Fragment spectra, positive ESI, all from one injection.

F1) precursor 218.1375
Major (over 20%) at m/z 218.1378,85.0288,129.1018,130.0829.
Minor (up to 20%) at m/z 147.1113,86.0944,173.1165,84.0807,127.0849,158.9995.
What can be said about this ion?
Ion formula probably C10H20NO4+. Observed at 0.8 min.

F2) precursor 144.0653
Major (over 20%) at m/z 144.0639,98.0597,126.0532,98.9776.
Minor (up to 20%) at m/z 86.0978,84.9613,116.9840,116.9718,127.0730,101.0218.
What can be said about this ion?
Ion C6H10NO3+, likely [M+H]+ of C6H9NO3; structure open. Observed at 1.0 min.

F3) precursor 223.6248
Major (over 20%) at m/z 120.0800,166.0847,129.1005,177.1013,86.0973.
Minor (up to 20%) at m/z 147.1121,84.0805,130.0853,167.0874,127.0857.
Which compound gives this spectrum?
Formula: undetermined. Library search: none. Observed at 1.8 min.

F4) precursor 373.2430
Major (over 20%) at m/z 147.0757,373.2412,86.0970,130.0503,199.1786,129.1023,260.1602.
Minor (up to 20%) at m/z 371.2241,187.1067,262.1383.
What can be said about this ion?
Low-mass fragments fit 86.0970 C5H12N+. Commonly read as 86.0970 (leucine or isoleucine immonium), though other structures fit. Formula: undetermined. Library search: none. Observed at 2.0 min.

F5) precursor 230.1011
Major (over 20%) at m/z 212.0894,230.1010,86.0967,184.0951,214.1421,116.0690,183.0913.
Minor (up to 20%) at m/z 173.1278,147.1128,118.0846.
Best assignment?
Ion formula probably C10H16NO5+. Observed at 2.1 min.
Peak formulas, by exact mass: 86.0967: C5H12N+; 116.0690: C5H10NO2+; 118.0846: C5H12NO2+; 184.0951: C9H14NO3+ loss of CH2O2; 212.0894: C10H14NO4+ loss of H2O; 230.1010: C10H16NO5+ precursor

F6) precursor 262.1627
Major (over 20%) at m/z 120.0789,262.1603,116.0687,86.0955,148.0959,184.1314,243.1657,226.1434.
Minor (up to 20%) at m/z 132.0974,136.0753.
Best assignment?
Low-mass fragments fit 148.0959 C6H14NO3+, 116.0687 C5H10NO2+, 86.0955 C5H12N+. Commonly read as 86.0955 (leucine or isoleucine immonium), though other structures fit. Tentative formulas, best first: C12H24NO5+ (68% of fragment height). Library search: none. Observed at 2.3 min.

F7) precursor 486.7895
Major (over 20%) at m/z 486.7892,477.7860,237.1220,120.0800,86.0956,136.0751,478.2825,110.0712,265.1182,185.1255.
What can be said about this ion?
Low-mass fragments fit 86.0956 C5H12N+. Commonly read as 86.0956 (leucine or isoleucine immonium), though other structures fit. Formula: undetermined. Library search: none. Observed at 3.0 min.

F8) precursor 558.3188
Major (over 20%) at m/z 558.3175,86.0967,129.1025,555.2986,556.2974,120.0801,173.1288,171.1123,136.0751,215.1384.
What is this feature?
Ion formula probably C30H49KNO6+. Another ion of the same compound would help confirm this. Observed at 3.9 min.

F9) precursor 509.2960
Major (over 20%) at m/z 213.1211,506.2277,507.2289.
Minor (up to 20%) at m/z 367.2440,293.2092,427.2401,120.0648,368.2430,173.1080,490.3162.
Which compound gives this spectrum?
Low-mass fragments fit 120.0648 C4H10NO3+. Formula: undetermined. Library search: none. Observed at 4.6 min.

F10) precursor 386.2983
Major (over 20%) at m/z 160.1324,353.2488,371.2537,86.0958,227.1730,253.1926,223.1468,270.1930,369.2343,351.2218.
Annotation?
Low-mass fragments fit 86.0958 C5H12N+. Commonly read as 86.0958 (leucine or isoleucine immonium), though other structures fit. Formula: undetermined. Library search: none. Observed at 4.6 min.

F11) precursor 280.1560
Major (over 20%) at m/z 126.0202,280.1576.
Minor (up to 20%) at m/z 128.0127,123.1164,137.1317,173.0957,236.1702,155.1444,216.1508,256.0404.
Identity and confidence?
[M+H]+ of C12H25NO4S; probably Tau-C10:0, CCCCCCCCCC(=O)NCCS(=O)(=O)O or a near isomer. Likely class: Fatty Acyls. Observed at 4.8 min.
Possible structures for C12H25NO4S [M+H]+ (probability): Tau-C10:0, CCCCCCCCCC(=O)NCCS(=O)(=O)O, p=0.45; other, p=0.55
Peak formulas, by exact mass: 123.1164: C9H15+; 126.0202: C2H8NO3S+; 137.1317: C10H17+; 280.1576: C12H26NO4S+ precursor

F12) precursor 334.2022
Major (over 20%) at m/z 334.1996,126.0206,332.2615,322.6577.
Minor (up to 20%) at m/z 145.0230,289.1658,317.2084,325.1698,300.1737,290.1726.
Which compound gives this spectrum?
Formula: undetermined. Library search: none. Observed at 6.4 min.

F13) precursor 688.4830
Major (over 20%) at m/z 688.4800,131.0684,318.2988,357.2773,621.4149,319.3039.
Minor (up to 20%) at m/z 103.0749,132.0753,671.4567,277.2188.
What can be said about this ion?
Precursor loses NH3 to 671.4567. Formula: undetermined. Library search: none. Observed at 6.7 min.

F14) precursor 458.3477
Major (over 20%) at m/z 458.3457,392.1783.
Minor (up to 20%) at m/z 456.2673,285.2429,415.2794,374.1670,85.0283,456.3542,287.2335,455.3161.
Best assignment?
Ion formula probably C25H48NO6+. A better scan would help confirm this. Observed at 6.9 min.

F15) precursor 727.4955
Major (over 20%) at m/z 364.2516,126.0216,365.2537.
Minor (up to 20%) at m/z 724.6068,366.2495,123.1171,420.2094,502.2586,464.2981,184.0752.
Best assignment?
[2M+H]+ of C18H37NO4S; a weak lead is Tau-C16:0, CCCCCCCCCCCCCCCC(=O)NCCS(=O)(=O)O or something close to it. Another ion of the same compound would help confirm this. Observed at 8.0 min.
Peak formulas, by exact mass: 123.1171: C9H15+; 126.0216: C2H8NO3S+; 184.0752: C12H10NO+; 364.2516: C18H38NO4S+

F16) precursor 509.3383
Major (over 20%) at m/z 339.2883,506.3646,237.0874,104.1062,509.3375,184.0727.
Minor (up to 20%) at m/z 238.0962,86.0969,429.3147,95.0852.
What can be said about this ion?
Low-mass fragments fit 104.1062 C5H14NO+, 95.0852 C7H11+, 86.0969 C5H12N+. Commonly read as 104.1062 (choline), though other structures fit. Formula: undetermined. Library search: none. Observed at 8.1 min.

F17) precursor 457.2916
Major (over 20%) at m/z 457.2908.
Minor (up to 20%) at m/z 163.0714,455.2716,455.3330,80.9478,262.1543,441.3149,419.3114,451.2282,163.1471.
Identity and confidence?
Ion formula probably C26H42NaO5+. Another ion of the same compound would help confirm this. Observed at 8.2 min.

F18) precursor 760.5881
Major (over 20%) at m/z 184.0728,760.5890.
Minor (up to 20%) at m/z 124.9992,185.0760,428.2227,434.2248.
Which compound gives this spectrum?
Probably PC 34:1, C42H82NO8P, as [M+H]+. Observed at 8.4 min.
Peak formulas, by exact mass: 124.9992: C2H6O4P+; 184.0728: C5H15NO4P+; 760.5890: C42H83NO8P+ precursor

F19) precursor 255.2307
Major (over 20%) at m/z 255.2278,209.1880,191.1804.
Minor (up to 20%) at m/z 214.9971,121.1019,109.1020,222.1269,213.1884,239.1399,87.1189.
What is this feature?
Precursor loses C2H6O to 209.1880. Low-mass fragments fit 109.1020 C8H13+. Formula: undetermined. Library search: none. Observed at 10.6 min.

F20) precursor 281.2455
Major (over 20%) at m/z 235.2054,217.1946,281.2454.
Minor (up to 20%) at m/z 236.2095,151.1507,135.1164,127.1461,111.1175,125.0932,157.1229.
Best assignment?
A weak lead: FA 16:2 ethyl ester, C18H32O2, [M+H]+. Observed at 10.9 min.
Peak formulas, by exact mass: 111.1175: C8H15+; 127.1461: C9H19+; 135.1164: C10H15+; 157.1229: C9H17O2+; 217.1946: C16H25+ loss of C2H8O2; 235.2054: C16H27O+ loss of C2H6O; 281.2454: C18H33O2+ precursor

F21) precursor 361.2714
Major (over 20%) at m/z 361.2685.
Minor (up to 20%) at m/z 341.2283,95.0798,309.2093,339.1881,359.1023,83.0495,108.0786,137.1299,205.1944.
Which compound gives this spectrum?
Formula: undetermined. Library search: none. Observed at 11.0 min.

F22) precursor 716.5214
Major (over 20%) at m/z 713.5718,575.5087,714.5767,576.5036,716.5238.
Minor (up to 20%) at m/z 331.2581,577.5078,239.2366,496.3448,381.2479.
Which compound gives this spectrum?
Composition C39H75NO8P+; not identified further. Observed at 13.6 min.

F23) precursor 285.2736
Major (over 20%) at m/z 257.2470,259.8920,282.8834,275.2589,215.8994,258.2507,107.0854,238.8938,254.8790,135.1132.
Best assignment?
Formula: undetermined. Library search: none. Observed at 15.0 min.

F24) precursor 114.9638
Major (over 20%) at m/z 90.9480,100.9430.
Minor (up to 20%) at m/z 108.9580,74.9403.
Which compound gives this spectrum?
Reads as inorganic or metal-containing ion. Observed at 15.0 min.

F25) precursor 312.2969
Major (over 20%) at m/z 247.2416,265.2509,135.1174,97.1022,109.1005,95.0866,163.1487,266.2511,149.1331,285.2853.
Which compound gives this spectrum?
Probably FA 18:1 ethyl ester, C20H38O2, as [M+H]+. What was isolated is the M+1 isotope of that ion. Observed at 15.0 min.

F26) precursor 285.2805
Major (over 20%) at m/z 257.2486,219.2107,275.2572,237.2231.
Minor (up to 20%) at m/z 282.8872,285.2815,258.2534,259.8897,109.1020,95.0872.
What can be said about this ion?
[M+H]+ of C18H36O2; a weak lead is ethyl hexadecanoate, CCCCCCCCCCCCCCCC(=O)OCC or something close to it. A better scan would help confirm this. Observed at 15.0 min.
Possible structures for C18H36O2 [M+H]+ (probability): ethyl hexadecanoate, CCCCCCCCCCCCCCCC(=O)OCC, p=0.51; stearic acid, CCCCCCCCCCCCCCCCCC(=O)O, p=0.08; other, p=0.41
Peak formulas, by exact mass: 109.1020: C8H13+; 219.2107: C16H27+ loss of C2H10O2; 257.2486: C16H33O2+ loss of C2H4

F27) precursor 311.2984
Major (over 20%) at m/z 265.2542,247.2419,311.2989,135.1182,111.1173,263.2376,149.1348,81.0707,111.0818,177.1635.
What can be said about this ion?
Low-mass fragments fit 111.1173 C8H15+, 81.0707 C6H9+. Formula: undetermined. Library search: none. Observed at 15.0 min.

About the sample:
Sample origin: Mus musculus
Mass spectrometer: maXis
Study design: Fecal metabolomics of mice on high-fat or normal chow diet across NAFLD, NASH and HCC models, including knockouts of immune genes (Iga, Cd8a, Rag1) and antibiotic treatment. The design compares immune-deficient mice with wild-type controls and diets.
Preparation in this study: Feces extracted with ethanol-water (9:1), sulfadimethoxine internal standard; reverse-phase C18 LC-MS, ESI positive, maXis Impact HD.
Material: feces
Genotype: wild type
Time: 11 months
Antibiotics: none
Method: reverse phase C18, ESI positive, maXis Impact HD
Strain: C57Bl/6
Treatment: high-fat diet
Health: NASH, obesity, HCC
Extract: ethanol-water (9:1)
Title: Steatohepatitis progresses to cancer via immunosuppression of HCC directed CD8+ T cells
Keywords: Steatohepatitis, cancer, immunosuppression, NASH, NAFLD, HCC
